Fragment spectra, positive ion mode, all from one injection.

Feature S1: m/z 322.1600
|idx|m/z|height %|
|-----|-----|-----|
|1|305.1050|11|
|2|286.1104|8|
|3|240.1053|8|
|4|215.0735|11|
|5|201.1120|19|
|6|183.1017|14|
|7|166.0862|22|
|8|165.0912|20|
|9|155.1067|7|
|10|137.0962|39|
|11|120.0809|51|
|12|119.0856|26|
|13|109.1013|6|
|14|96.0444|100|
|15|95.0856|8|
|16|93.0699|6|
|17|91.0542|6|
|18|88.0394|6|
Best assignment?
Fragments with one fitting formula: 155.1067 C9H15O2+, 137.0962 C9H13O+, 120.0809 C8H10N+, 119.0856 C9H11+, 109.1013 C8H13+, 96.0444 C5H6NO+, 95.0856 C7H11+, 93.0699 C7H9+, 91.0542 C7H7+, 88.0394 C3H6NO2+. Often a marker: 120.0809 (phenylalanine immonium); isomers are possible. Candidate ion formulas, none certain: C12H24N3O7+ (score 0.08, explains 81%). It comes off at 2.1 min.

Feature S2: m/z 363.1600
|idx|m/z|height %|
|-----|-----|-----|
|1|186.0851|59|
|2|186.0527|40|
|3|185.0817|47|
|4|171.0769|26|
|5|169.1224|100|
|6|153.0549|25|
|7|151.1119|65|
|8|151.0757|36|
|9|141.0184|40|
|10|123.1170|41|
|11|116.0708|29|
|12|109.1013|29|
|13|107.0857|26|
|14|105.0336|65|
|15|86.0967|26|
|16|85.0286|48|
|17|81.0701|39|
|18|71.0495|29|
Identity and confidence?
Fragments with one fitting formula: 171.0769 C7H11N2O3+, 169.1224 C10H17O2+, 153.0549 C8H9O3+, 151.1119 C10H15O+, 141.0184 C6H5O4+, 123.1170 C9H15+, 116.0708 C5H10NO2+, 109.1013 C8H13+, 107.0857 C8H11+, 86.0967 C5H12N+, 85.0286 C4H5O2+, 81.0701 C6H9+, 71.0495 C4H7O+. Often a marker: 86.0967 (leucine or isoleucine immonium); isomers are possible. It comes off at 1.4 min.

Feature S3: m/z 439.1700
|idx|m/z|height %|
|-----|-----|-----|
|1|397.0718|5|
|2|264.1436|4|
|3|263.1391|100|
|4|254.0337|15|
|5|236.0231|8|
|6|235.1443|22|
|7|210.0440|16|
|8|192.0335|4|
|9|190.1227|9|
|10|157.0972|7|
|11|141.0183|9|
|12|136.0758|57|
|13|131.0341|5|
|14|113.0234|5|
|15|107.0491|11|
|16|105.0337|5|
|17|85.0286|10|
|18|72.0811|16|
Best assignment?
Losses from the precursor: C6H8O6 to 263.1391. Fragments with one fitting formula: 157.0972 C7H13N2O2+, 136.0758 C8H10NO+, 107.0491 C7H7O+, 85.0286 C4H5O2+, 72.0811 C4H10N+. Often a marker: 136.0758 (tyrosine immonium); isomers are possible. It comes off at 1.3 min.

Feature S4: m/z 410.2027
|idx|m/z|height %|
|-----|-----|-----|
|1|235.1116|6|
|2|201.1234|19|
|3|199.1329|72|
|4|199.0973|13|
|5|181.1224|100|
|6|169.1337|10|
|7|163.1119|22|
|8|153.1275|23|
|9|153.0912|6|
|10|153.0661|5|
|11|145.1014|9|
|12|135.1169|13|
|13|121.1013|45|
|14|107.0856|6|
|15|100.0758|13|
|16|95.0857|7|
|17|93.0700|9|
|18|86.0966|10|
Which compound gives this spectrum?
Ion formula probably C17H32NO10+. It comes off at 1.9 min.
Fragment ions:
93.0700 = C7H9+
95.0857 = C7H11+
107.0856 = C8H11+
121.1013 = C9H13+
135.1169 = C10H15+
145.1014 = C11H13+
153.0912 = C9H13O2+
153.1275 = C10H17O+
163.1119 = C11H15O+
181.1224 = C11H17O2+
199.0973 = C10H15O4+
199.1329 = C11H19O3+

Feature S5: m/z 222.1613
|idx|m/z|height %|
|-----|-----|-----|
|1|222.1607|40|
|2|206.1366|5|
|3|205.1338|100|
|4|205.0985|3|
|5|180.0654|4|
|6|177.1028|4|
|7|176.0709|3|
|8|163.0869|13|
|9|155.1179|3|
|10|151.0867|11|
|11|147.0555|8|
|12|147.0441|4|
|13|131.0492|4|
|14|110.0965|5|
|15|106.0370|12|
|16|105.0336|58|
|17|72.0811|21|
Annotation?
C12H20N3O+; most likely C12H19N3O as [M+H]+. No structure assigned. It comes off at 1.4 min.
Fragment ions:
72.0811 = C4H10N+ loss of C8H10N2O
105.0336 = C7H5O+ loss of C5H15N3
110.0965 = C7H12N+ loss of C5H8N2O
151.0867 = C8H11N2O+ loss of C4H9N
163.0869 = C9H11N2O+ loss of C3H9N
205.1338 = C12H17N2O+ loss of NH3
222.1607 = C12H20N3O+ precursor

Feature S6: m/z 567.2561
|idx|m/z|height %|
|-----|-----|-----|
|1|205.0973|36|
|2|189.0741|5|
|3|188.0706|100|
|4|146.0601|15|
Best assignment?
Unassigned. It comes off at 1.0 min.

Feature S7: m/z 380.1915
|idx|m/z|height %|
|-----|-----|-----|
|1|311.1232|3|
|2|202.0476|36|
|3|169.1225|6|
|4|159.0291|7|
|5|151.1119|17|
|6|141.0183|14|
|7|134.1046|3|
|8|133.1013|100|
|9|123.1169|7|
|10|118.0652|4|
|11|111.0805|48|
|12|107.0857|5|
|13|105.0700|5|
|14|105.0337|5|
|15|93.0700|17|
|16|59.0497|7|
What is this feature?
Fragments with one fitting formula: 169.1225 C10H17O2+, 159.0291 C6H7O5+, 151.1119 C10H15O+, 133.1013 C10H13+, 123.1169 C9H15+, 111.0805 C7H11O+, 107.0857 C8H11+, 93.0700 C7H9+, 59.0497 C3H7O+. It comes off at 1.4 min.

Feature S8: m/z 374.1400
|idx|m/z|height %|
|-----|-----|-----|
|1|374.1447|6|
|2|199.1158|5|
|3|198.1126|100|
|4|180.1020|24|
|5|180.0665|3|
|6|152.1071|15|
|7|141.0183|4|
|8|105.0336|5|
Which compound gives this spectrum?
Fragments with one fitting formula: 152.1071 C9H14NO+. Candidate ion formulas, none certain: C18H25NNaO4S+ (score 0.14, explains 97%). It comes off at 1.4 min.

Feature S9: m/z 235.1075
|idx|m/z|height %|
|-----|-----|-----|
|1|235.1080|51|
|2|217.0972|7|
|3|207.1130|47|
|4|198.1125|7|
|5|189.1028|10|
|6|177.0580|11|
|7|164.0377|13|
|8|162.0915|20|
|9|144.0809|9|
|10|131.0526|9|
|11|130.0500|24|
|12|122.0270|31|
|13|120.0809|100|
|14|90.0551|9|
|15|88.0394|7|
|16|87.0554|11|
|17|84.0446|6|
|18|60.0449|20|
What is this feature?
C12H15N2O3+; most likely C12H14N2O3 as [M+H]+. No structure assigned. It comes off at 1.0 min.
Fragment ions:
60.0449 = C2H6NO+ loss of C10H9NO2
84.0446 = C4H6NO+ loss of C8H9NO2
87.0554 = C3H7N2O+ loss of C9H8O2
88.0394 = C3H6NO2+ loss of C9H9NO
90.0551 = C3H8NO2+ loss of C9H7NO
120.0809 = C8H10N+ loss of C4H5NO3
130.0500 = C5H8NO3+ loss of C7H7N
144.0809 = C10H10N+ loss of C2H5NO3
162.0915 = C10H12NO+ loss of C2H3NO2
189.1028 = C11H13N2O+ loss of CH2O2
207.1130 = C11H15N2O2+ loss of CO
217.0972 = C12H13N2O2+ loss of H2O
235.1080 = C12H15N2O3+ precursor
Structure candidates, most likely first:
CYCLO(-PHE-SER), O=C1NC(Cc2ccccc2)C(=O)NC1CO as [M+H]+ (41%)
Ser-phe, NC(CO)C(=O)NC(Cc1ccccc1)C(=O)O as [M+H-H2O]+ (22%)
not listed (37%)

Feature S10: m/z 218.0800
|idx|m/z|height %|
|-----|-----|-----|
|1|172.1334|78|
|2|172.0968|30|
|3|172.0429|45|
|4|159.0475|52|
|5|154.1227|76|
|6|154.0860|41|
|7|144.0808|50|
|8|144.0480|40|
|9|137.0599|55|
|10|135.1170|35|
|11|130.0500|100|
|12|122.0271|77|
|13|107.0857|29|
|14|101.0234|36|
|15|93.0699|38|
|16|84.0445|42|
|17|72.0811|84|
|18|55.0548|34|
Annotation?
Ion formula probably C12H12NO3+. This ion alone may not settle the call. It comes off at 1.1 min.

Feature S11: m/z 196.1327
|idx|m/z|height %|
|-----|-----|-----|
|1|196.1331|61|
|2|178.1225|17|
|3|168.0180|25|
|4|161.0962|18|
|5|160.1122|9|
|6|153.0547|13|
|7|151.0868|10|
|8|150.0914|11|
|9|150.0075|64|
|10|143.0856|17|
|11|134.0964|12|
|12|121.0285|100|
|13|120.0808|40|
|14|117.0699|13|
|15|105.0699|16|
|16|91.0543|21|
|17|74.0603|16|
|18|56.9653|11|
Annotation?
Ion formula probably C11H18NO2+. It comes off at 1.3 min.

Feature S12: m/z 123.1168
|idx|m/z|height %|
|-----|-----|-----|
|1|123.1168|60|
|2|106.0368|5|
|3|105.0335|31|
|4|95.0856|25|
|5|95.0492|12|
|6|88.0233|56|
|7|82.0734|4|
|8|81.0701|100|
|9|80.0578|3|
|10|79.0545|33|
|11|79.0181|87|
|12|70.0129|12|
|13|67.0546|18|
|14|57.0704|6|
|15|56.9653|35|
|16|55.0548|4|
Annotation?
Ion formula probably C9H15+. It comes off at 2.0 min.

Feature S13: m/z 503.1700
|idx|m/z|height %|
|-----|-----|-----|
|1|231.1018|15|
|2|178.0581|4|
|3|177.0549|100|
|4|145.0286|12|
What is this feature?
Candidate ion formulas, none certain: C21H31N2O10S+ (score 0.08, explains 100%). It comes off at 2.1 min.

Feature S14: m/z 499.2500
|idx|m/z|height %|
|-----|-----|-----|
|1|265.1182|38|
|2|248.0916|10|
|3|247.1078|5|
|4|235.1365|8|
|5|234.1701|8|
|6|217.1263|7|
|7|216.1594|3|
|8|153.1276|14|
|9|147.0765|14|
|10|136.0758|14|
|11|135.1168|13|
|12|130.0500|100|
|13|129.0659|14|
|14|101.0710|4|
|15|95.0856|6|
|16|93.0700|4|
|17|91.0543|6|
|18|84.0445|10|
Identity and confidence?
Fragments with one fitting formula: 153.1276 C10H17O+, 147.0765 C5H11N2O3+, 136.0758 C8H10NO+, 135.1168 C10H15+, 130.0500 C5H8NO3+, 129.0659 C5H9N2O2+, 95.0856 C7H11+, 91.0543 C7H7+, 84.0445 C4H6NO+. It comes off at 1.7 min.

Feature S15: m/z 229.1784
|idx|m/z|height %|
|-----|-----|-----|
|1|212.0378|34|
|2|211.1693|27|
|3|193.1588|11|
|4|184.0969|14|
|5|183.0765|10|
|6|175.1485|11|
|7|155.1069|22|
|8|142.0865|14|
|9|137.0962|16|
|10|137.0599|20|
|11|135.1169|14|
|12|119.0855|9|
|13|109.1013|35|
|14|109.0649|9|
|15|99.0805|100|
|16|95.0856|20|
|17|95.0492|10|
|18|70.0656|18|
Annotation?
Fragments with one fitting formula: 155.1069 C9H15O2+, 109.1013 C8H13+, 99.0805 C6H11O+, 95.0856 C7H11+. It comes off at 1.6 min.

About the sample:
Species: Homo sapiens
Instrument: Q Exactive
Run details: material: urine; extract: methanol; clinical group: healthy; method: C18 positive ESI, Q Exactive
Project: Amerindians UrbanizationGradient
